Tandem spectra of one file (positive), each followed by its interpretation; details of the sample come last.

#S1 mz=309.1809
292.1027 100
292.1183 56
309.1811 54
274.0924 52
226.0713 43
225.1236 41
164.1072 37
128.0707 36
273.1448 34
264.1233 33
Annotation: Mass differences fit C2H7N to 264.1233. Tentative composition C16H25N2O4+. A better scan would help confirm this. Estimated probability 0.73. tR 44 s.

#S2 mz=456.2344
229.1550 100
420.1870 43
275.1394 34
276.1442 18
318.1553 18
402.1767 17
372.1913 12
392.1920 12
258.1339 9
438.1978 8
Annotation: C21H34N3O8+; most likely C21H33N3O8 as [M+H]+. No structure assigned. Class: Carboxylic acids and derivatives. A better scan would help confirm this. Estimated probability 0.92. tR 47 s.

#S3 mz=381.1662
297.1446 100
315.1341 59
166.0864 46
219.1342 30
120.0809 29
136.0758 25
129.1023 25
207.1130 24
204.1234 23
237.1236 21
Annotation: Tentative composition C18H25N2O7+. Possibly formed in the source. Estimated probability 0.70. tR 53 s.

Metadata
Species: Filimonas sp. YR581
MS platform: Q Exactive
Extract: methanol-water (1:1)
Medium: R2A
Strain: Filimonas sp. YR581
Material: culture supernatant
Method: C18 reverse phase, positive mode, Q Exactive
Title: Populus trees 153 microbial isolates
Accession: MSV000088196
